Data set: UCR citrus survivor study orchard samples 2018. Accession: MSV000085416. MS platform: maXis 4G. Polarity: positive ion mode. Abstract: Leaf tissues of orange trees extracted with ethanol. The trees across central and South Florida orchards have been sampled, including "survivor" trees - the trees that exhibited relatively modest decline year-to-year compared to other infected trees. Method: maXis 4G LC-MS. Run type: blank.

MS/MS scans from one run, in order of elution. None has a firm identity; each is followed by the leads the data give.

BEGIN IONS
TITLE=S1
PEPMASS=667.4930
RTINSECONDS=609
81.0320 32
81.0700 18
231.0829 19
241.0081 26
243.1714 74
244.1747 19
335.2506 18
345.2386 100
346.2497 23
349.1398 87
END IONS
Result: By mass alone: 81.0700 C6H9+.

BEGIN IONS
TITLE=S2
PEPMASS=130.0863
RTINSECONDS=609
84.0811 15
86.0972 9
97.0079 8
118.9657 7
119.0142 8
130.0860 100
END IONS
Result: C6H12NO2+; most likely C6H11NO2 as [M+H]+. No structure assigned.

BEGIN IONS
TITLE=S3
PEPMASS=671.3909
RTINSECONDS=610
81.0294 22
125.0568 43
229.0880 17 C17H11N+•
243.1737 35 C17H23O+
345.2419 90
346.2503 52 C20H32N3O2+
349.1436 100
350.0798 19
420.1100 30
529.1194 17
END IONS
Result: Ion formula probably C38H51N6O5+.

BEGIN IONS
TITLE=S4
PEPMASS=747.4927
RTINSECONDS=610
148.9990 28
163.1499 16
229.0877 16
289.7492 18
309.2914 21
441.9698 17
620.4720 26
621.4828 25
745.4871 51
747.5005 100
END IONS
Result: No confident match or formula.

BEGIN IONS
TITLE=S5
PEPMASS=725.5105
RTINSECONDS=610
105.0693 18 C8H9+
109.1029 15
183.0426 21
337.2806 19
403.1895 21 C19H32O7P+
597.4890 64
599.5099 100
600.5088 72
601.5049 18
723.4891 22
END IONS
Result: Ion formula probably C39H75NaO8P+.

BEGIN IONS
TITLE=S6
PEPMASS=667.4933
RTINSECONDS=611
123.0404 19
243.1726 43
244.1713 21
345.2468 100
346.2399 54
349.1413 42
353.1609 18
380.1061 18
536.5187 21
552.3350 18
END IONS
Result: No confident match or formula.

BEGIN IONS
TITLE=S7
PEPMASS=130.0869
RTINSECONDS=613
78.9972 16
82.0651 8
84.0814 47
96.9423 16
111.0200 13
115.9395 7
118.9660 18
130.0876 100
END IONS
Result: Ion formula probably C6H12NO2+.

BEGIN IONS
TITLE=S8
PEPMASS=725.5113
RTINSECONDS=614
81.0680 24
109.1037 16
157.1042 10
175.1461 11
229.0904 16
275.0790 10
597.4915 44 C39H65O4+
599.5030 100 C39H67O4+
600.4985 34
723.5019 11
END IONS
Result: Ion formula probably C41H74O8P+.

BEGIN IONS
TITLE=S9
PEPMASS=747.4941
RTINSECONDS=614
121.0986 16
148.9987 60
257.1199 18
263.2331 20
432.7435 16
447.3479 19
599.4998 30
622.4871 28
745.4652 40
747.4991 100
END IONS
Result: Composition C41H73NaO8P+; not identified further. This ion alone may not settle the call.

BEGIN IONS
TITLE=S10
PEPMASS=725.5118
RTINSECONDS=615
95.0827 11
123.0808 12 C8H11O+
183.0438 16 C12H7O2+
259.0653 14
334.1198 17
597.4906 34 C39H65O4+
599.5064 100 C39H67O4+
600.5111 48
601.5130 15
723.5096 12
END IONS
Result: C41H74O8P+; most likely C41H73O8P as [M+H]+. No structure assigned.
Chance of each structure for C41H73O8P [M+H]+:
- CCCCCC=CCC=CCCCCCCCC(=O)OCC(COP(=O)(O)OCC)OC(=O)CCCCCCCC=CCC=CCCCCC: 0.18
- CCC=CCC=CCC=CCCCCCCCCCC(=O)OC(COC(=O)CCCCCCCC=CCCCCCC)COP(=O)(O)OCC: 0.10
- CCCC=CCC=CCCCCCCCC(=O)OCC(COP(=O)(O)OCC)OC(=O)CCCCCCCCCC=CCC=CCCCCC: 0.05
- CCC=CCC=CCC=CCCCCCCCC(=O)OC(COC(=O)CCCCCCCC=CCCCCCCCC)COP(=O)(O)OCC: 0.03
- not listed: 0.64

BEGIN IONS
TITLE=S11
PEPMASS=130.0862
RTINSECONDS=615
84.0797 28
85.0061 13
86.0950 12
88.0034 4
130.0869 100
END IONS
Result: Composition C6H12NO2+; not identified further.

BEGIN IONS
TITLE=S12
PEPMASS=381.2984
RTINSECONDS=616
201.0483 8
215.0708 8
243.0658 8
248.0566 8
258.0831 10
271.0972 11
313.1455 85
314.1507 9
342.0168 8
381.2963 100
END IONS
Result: Composition C21H42NaO4+; not identified further. This ion alone may not settle the call.

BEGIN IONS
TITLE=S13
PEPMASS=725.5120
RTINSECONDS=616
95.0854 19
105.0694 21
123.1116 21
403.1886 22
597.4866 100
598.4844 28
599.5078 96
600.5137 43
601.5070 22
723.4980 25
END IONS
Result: Ion formula probably C41H74O8P+.

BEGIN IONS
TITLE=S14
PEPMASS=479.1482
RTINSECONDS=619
84.9605 8
90.9750 7
138.0312 8
229.0905 10
249.1157 8
251.0688 100 C14H12NaO3+
252.0743 19
265.0874 9 C17H13O3+
269.0798 21
275.0818 8
END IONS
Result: Composition C28H24NaO6+; not identified further. A better scan would help confirm this.

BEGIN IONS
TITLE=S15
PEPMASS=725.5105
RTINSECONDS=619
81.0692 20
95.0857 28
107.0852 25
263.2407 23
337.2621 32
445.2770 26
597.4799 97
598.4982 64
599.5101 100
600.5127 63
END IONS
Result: Ion formula probably C41H74O8P+.

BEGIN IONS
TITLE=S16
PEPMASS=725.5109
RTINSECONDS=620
155.0118 15
183.0408 28
337.2812 15
597.4877 87
598.4976 34 C39H66O4+•
599.5034 100 C39H67O4+
600.5003 72
601.5085 20
723.4892 14
725.5054 17 C41H74O8P+ precursor
END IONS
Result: C41H74O8P+; most likely C41H73O8P as [M+H]+. No structure assigned. Class: Glycerophospholipids.
Chance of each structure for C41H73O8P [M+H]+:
- CCCCCC=CCC=CCCCCCCCC(=O)OCC(COP(=O)(O)OCC)OC(=O)CCCCCCCC=CCC=CCCCCC: 0.15
- CCCCCC=CCC=CCC=CCC=CCCCC(=O)OC(COC(=O)CCCCCCCCCCCCCCC)COP(=O)(O)OCC: 0.11
- CCCCC=CCCCCCCCC(=O)OCC(COP(=O)(O)OCC)OC(=O)CCCCCCCCC=CCC=CCC=CCCCCC: 0.06
- CCCCC=CCC=CCCCCCCCC(=O)OCC(COP(=O)(O)OCC)OC(=O)CCCCCCCC=CCC=CCCCCCC: 0.05
- CCCC=CCC=CCCCCCCCC(=O)OCC(COP(=O)(O)OCC)OC(=O)CCCCCCCCCC=CCC=CCCCCC: 0.05
- not listed: 0.58

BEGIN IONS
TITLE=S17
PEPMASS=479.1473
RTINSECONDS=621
175.0359 5 C8H8NaO3+
198.9747 3
251.0706 100 C16H11O3+
251.9615 3
252.0697 12
253.0746 9
269.0772 22
371.1061 4
419.0136 3
430.0632 4
END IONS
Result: Ion formula probably C28H24NaO6+. A better scan would help confirm this.

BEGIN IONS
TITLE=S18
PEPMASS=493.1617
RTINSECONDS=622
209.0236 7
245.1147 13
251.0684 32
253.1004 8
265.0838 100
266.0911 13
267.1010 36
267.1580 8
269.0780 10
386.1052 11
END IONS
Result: No confident match or formula.

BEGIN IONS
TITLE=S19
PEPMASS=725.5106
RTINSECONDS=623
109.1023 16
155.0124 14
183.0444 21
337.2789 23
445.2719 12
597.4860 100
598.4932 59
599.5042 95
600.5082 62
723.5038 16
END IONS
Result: Ion formula probably C41H74O8P+.

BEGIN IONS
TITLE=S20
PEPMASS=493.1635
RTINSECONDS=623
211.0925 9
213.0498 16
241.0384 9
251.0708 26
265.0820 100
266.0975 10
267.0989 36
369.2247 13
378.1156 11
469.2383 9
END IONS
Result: No confident match or formula.

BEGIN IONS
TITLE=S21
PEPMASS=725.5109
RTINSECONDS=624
81.0689 35
263.2381 20 C18H31O+
335.1302 39
337.2731 27 C21H37O3+
403.1967 23
597.4897 100 C39H65O4+
598.4954 35
599.4987 73
600.5023 50
723.5098 21
END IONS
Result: C41H74O8P+; most likely C41H73O8P as [M+H]+. No structure assigned. Class: Glycerophospholipids.
Chance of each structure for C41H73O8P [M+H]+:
- CCCCCC=CCC=CCCCCCCCC(=O)OCC(COP(=O)(O)OCC)OC(=O)CCCCCCCC=CCC=CCCCCC: 0.13
- CCCC=CCC=CCCCCCCCC(=O)OCC(COP(=O)(O)OCC)OC(=O)CCCCCCCCCC=CCC=CCCCCC: 0.09
- CCC=CCC=CCC=CCCCCCC(=O)OC(COC(=O)CCCCCCCCCC=CCCCCCCCC)COP(=O)(O)OCC: 0.07
- CCCCC=CCCCCCCCC(=O)OCC(COP(=O)(O)OCC)OC(=O)CCCCCCCCC=CCC=CCC=CCCCCC: 0.06
- CCC=CCC=CCC=CCC=CCCCCC(=O)OC(COC(=O)CCCCCCCCCCCCCCCCC)COP(=O)(O)OCC: 0.06
- not listed: 0.59

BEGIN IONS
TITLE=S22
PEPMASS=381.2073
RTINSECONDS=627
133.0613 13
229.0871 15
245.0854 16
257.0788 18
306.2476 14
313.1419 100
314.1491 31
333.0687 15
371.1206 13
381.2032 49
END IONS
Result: Ion formula probably C24H29O4+. A better scan would help confirm this.

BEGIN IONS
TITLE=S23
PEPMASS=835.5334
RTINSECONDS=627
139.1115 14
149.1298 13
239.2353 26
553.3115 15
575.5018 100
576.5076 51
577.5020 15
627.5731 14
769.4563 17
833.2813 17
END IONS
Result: C43H80O13P+; most likely C43H79O13P as [M+H]+. No structure assigned.

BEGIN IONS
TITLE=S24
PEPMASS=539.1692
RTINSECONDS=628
256.2630 23
280.1257 11 C22H16+•
281.0797 100
281.1266 10
282.0870 19 C15H15NaO4+•
283.2649 12
284.3098 12
299.0866 35
443.9337 10
537.5415 10
END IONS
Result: Ion formula probably C30H28NaO8+.

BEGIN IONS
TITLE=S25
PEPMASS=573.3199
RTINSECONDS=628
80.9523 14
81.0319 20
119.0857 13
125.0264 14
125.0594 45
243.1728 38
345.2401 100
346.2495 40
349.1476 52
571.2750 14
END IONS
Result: By mass alone: 119.0857 C9H11+.

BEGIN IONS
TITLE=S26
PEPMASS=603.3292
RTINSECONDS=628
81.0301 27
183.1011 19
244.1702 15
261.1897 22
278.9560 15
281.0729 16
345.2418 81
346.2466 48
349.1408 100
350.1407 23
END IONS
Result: Candidate ion formulas, none certain: C33H51N2O4S2+, score 0.09.

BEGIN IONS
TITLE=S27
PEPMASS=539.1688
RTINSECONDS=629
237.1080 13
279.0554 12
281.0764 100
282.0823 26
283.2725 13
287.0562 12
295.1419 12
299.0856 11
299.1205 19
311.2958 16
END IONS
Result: Ion formula probably C30H28NaO8+. Much of the strong signal is not assigned to this ion.

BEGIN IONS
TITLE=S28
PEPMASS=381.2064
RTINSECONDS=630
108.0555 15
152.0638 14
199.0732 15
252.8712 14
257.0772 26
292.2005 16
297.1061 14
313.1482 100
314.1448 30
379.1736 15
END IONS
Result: Ion formula probably C24H29O4+. A better scan would help confirm this. Much of the strong signal is not assigned to this ion.

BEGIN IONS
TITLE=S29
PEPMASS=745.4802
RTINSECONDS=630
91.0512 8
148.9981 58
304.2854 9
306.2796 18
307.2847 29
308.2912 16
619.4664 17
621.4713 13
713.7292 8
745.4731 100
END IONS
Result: Not annotated.

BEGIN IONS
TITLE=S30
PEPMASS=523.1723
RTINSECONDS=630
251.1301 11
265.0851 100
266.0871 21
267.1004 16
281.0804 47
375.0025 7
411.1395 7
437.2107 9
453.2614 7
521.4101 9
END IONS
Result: Candidate ion formulas, none certain: C22H32N2NaO9S+, score 0.12.

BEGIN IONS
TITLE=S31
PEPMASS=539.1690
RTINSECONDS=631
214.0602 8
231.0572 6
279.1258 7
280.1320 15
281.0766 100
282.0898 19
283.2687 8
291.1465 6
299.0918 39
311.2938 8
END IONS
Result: Composition C30H28NaO8+; not identified further.

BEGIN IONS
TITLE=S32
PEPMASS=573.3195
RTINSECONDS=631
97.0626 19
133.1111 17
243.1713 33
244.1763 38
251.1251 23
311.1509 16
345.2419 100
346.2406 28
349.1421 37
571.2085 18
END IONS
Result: Unassigned.

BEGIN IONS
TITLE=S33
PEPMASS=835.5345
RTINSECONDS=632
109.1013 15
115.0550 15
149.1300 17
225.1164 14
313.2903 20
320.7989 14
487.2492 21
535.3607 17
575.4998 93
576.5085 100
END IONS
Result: Ion formula probably C43H80O13P+. A better scan would help confirm this.

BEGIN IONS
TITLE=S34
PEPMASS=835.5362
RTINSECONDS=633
221.2272 10 C16H29+
243.0678 11
347.2200 9
399.1842 9
469.7302 11
575.5061 100 C37H67O4+
576.5058 17
590.9192 10
768.4650 13
801.3425 9
END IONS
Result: C43H80O13P+; most likely C43H79O13P as [M+H]+. No structure assigned. A better scan would help confirm this.
